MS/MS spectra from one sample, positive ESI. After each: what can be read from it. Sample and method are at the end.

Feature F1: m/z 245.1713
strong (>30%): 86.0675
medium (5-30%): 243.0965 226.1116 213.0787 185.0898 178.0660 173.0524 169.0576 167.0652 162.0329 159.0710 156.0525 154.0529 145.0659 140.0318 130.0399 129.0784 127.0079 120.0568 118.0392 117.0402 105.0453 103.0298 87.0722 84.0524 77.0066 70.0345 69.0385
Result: Formula: undetermined. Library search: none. Retention time: 143 s.

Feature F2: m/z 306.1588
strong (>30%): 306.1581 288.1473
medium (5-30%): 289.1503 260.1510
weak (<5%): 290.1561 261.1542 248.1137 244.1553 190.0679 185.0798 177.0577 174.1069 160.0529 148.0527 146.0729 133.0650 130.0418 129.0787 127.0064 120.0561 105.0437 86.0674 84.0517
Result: Neutral losses: H2O to 288.1473. Tentative formulas, best first: C12H25N3O4P+ (66% of fragment height). Top candidate: [M+H]+ of C12H24N3O4P. Under C12H25N3O4P+: main product ions: 288.1473 C12H23N3O3P+, 133.0650 C9H9O+. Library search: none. Retention time: 146 s.

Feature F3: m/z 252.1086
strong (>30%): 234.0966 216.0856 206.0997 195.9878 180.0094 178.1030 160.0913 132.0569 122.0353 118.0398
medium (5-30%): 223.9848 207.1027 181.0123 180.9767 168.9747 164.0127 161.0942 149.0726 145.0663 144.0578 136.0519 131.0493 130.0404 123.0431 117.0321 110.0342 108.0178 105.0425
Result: Neutral losses: H2O to 234.0966. Low-mass fragments fit 118.0398 C6H4N3+, 110.0342 C4H4N3O+. Formula: undetermined. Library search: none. Retention time: 153 s.

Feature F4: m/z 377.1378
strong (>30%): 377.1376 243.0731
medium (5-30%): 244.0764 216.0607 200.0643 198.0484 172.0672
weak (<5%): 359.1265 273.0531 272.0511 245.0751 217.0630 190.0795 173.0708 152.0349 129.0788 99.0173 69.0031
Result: Tentative formulas, best first: C15H25N2O7S+ (89% of fragment height). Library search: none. Retention time: 156 s.

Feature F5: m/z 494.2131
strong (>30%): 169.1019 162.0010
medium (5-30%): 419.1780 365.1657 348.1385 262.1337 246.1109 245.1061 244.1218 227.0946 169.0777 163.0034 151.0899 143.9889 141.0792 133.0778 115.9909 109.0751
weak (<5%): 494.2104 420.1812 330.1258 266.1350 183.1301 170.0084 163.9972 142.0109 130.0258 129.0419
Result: Low-mass fragments fit 169.1019 C13H13+, 109.0751 C6H9N2+. Formula: undetermined. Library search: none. Retention time: 164 s.

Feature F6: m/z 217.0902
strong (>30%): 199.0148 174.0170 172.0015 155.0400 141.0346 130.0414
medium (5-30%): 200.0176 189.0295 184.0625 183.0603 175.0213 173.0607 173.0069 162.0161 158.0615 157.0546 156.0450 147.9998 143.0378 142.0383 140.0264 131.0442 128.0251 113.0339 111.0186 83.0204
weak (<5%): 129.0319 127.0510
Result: Formula: undetermined. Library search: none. Retention time: 169 s.

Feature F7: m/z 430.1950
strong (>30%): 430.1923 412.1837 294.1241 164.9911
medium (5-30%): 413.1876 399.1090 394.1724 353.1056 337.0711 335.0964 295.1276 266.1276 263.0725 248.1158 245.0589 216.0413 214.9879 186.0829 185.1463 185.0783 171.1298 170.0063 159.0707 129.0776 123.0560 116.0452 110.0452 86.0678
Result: Neutral losses: H2O to 412.1837, 2 H2O to 394.1724. Formula: undetermined. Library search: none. Retention time: 170 s.

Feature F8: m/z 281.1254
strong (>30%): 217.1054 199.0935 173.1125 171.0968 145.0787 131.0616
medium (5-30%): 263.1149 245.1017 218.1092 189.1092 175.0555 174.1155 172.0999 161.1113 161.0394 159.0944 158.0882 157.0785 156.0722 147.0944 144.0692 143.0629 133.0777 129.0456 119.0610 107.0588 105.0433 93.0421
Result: Neutral losses: H2O to 263.1149. Best ion formula, uncertain: C12H17N4O4+. This scan alone may not settle the call. Some main peaks are unassigned, so the spectrum may be mixed. Retention time: 176 s.

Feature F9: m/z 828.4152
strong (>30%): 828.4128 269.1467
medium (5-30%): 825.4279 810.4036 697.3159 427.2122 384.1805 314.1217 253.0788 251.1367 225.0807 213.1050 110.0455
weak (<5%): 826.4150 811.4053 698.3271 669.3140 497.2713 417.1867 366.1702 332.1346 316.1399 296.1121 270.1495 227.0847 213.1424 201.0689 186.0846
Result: Neutral losses: H2O to 810.4036. Formula: undetermined. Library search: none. Retention time: 178 s.

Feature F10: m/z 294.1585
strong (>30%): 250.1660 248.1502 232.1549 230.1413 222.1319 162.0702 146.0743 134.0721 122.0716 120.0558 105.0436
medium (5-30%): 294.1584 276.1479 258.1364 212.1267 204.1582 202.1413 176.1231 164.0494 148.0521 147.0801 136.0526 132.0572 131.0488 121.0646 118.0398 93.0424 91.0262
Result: Neutral losses: H2O to 276.1479, 2 H2O to 258.1364, CH2O2 + H2O to 230.1413. Low-mass fragments fit 118.0398 C6H4N3+. Formula: undetermined. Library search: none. Retention time: 185 s.

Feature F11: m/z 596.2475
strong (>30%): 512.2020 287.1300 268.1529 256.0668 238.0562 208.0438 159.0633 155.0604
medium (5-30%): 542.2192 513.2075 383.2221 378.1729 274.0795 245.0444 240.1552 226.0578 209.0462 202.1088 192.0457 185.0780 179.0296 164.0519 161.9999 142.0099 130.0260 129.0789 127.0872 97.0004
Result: Low-mass fragments fit 127.0872 C6H11N2O+. Formula: undetermined. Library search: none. Retention time: 186 s.

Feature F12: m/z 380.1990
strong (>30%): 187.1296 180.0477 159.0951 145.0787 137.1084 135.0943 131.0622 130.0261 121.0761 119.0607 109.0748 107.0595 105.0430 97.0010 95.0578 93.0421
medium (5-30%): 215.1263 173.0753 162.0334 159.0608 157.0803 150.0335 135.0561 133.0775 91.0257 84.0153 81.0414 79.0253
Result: Low-mass fragments fit 121.0761 C7H9N2+, 119.0607 C7H7N2+. Formula: undetermined. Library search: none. Retention time: 194 s.

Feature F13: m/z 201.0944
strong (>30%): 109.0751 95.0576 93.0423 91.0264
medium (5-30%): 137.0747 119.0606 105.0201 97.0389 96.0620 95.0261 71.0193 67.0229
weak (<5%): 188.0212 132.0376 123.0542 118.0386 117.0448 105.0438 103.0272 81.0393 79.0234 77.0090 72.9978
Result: Formula: undetermined. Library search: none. Retention time: 199 s.

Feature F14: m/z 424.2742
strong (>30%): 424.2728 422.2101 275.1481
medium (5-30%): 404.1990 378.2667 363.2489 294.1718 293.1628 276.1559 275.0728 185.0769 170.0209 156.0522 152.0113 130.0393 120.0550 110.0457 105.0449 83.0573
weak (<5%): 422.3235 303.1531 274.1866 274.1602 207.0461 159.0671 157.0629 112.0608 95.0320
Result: Neutral losses: CH2O2 to 378.2667. Low-mass fragments fit 130.0393 C7H4N3+, 120.0550 C6H6N3+, 105.0449 C6H5N2+. Formula: undetermined. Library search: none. Retention time: 201 s.

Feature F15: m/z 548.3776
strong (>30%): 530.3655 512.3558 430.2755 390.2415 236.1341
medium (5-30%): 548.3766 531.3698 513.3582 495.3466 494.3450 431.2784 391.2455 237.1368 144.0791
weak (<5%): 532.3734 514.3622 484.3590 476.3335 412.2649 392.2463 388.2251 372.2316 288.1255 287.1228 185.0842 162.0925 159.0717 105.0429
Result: Neutral losses: H2O to 530.3655, 2 H2O to 512.3558, 3 H2O to 494.3450. Formula: undetermined. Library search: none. Retention time: 210 s.

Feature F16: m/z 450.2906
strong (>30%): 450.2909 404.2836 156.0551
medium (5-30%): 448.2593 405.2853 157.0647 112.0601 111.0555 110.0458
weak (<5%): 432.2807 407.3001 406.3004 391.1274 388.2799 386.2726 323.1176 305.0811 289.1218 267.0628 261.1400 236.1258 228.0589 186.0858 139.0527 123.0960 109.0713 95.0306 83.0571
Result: Neutral losses: CO2 to 406.3004, CH2O2 to 404.2836. Low-mass fragments fit 156.0551 C9H6N3+, 111.0555 C5H7N2O+. Tentative formulas, best first: C23H40N5O2S+ (62% of fragment height). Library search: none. Retention time: 214 s.

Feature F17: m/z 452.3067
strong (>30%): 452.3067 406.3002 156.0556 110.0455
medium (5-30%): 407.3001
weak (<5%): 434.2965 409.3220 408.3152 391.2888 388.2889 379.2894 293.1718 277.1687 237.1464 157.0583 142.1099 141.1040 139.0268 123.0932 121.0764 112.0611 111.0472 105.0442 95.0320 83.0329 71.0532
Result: Neutral losses: CO2 to 408.3152, CH2O2 to 406.3002. Low-mass fragments fit 156.0556 C9H6N3+. Formula: undetermined. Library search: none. Retention time: 225 s.

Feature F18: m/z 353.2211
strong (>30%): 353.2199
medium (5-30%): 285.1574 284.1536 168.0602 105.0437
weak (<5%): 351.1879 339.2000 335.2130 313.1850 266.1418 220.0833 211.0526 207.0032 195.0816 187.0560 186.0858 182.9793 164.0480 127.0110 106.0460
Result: Best ion formula, uncertain: C20H30N2NaO2+. This scan alone may not settle the call. Retention time: 229 s.

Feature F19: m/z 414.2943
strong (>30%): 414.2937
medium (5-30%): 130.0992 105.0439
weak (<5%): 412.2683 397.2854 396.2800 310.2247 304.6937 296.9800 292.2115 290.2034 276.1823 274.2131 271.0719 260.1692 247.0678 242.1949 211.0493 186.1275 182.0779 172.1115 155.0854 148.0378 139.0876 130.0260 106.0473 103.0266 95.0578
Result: Low-mass fragments fit 172.1115 C12H14N+, 155.0854 C12H11+, 105.0439 C6H5N2+. Formula: undetermined. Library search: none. Retention time: 240 s.

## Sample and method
Organism or sample type: Xerocomus spadiceus
Mass spectrometer: impact HD
Study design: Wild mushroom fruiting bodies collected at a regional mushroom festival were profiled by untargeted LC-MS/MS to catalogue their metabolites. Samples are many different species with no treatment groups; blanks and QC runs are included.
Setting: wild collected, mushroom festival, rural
Extract: methanol
Material: mushroom fruiting body tissue
Title: Mount Pisgah Mushrooms 2019 Samples
Accession: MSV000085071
